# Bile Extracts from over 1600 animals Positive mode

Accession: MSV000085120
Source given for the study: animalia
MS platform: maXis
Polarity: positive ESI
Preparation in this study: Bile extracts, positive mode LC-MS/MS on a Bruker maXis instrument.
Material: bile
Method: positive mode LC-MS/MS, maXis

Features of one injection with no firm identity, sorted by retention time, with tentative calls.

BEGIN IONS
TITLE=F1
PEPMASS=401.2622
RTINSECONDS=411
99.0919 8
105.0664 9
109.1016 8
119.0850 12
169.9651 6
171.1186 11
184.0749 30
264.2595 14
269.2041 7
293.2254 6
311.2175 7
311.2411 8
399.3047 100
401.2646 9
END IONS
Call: Best ion formula, uncertain: C23H38NaO4+. A better scan would help confirm this. Some main peaks are unassigned, so the spectrum may be mixed.

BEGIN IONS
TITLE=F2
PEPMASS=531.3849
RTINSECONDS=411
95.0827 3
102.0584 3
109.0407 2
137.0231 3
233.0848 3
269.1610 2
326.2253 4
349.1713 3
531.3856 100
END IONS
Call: Best ion formula, uncertain: C27H56NaO8+. Another ion of the same compound would help confirm this.

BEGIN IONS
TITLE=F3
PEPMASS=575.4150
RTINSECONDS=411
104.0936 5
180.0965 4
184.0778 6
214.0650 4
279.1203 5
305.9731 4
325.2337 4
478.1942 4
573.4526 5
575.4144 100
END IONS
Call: Best ion formula, uncertain: C30H60N2O6P+. A better scan would help confirm this.

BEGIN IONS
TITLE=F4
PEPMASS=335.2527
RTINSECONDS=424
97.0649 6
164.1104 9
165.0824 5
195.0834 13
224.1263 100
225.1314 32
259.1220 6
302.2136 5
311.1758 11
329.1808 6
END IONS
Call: Ion formula C19H36NaO3+; adduct and structure open. Another ion of the same compound would help confirm this. Some main peaks are unassigned, so the spectrum may be mixed.

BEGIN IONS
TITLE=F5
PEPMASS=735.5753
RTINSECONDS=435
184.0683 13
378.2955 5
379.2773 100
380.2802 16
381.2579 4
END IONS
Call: Ion formula C42H80NaO8+; adduct and structure open. Some main peaks are unassigned, so the spectrum may be mixed.

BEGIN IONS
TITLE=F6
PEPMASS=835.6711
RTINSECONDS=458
146.9787 18
184.0739 100
327.2186 12
652.5990 29
653.5219 8 C39H74O5P+
653.5803 9
653.6230 11
654.6196 18 C44H80NO2+
655.6135 7
776.6042 15
777.6113 9 C47H86O6P+
778.5648 7
778.6076 21 C46H85NO6P+
835.6601 13 precursor
END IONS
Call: Best ion formula, uncertain: C49H92N2O6P+.

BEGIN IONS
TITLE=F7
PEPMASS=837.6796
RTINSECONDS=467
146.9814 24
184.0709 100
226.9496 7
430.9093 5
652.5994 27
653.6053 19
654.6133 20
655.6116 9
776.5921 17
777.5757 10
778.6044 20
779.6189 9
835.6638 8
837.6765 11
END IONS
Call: Best ion formula, uncertain: C47H95N2NaO6P+.

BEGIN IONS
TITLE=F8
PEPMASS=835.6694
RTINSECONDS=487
146.9825 34 C4H4O4P+
184.0723 100 C5H15NO4P+
226.9501 19
514.4618 19 C34H60NO2+
638.4609 19
652.5951 50
653.5775 18
653.6140 21
654.6193 27 C44H80NO2+
697.5113 18
776.5837 49
777.6116 18 C47H86O6P+
778.5840 30
835.6746 26 precursor
END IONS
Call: Probably SM 44:4;O3, C49H93N2O7P, as [M+H-H2O]+.

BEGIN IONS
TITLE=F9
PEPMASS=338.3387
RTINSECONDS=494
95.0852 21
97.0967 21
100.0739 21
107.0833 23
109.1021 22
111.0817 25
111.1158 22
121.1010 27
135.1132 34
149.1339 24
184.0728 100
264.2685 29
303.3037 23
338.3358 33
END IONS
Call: Mass differences fit H2O + NH3 to 303.3037. Fragments with one fitting formula: 121.1010 C9H13+, 111.1158 C8H15+, 111.0817 C7H11O+, 109.1021 C8H13+.

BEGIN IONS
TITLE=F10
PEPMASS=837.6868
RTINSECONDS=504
146.9788 39
184.0736 100
226.9507 34
652.6041 40
653.6054 41
654.5622 26
654.6223 54
655.6151 23
776.5974 53
777.5886 28
778.6105 54 C44H86NNaO6P+
779.6129 33
835.6648 26
837.6788 27 precursor
END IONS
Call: Best ion formula, uncertain: C47H95N2NaO6P+. A better scan would help confirm this.

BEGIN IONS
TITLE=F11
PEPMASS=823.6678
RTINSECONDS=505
146.9771 6
158.9617 3
184.0336 9
184.0731 100
185.0695 5
200.9490 5
485.3422 4
640.5002 5
640.6023 21
641.6054 10
764.5931 13 C43H84NNaO6P+
765.5553 4
766.5953 4
823.6705 8 precursor
END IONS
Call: Best ion formula, uncertain: C46H93N2NaO6P+.

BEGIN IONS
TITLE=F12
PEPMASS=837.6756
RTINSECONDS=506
146.9819 31 C2H5NaO4P+
184.0713 100
226.9519 31
652.5518 16
652.6057 39
653.6025 23
654.6144 42
655.6196 29
776.5914 24
777.6016 23
778.6118 34 C44H86NNaO6P+
779.6065 18 C43H85N2NaO6P+
835.6476 16
837.6825 32 precursor
END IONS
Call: Best ion formula, uncertain: C47H95N2NaO6P+.

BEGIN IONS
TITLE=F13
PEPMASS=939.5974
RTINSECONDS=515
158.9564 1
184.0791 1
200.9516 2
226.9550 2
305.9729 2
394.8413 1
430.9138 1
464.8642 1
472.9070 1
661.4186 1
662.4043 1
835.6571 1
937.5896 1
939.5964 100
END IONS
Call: Best ion formula, uncertain: C51H88O13P+. A better scan would help confirm this.

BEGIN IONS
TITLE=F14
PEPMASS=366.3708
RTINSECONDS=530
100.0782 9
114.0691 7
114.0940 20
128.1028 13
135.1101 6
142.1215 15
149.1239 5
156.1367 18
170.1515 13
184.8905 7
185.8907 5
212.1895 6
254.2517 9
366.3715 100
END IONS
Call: Ion formula C24H48NO+; adduct and structure open. A better scan would help confirm this.

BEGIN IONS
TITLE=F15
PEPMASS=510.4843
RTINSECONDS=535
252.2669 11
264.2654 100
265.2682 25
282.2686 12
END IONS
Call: Ion formula C32H64NO3+; adduct and structure open. A better scan would help confirm this. Some main peaks are unassigned, so the spectrum may be mixed.
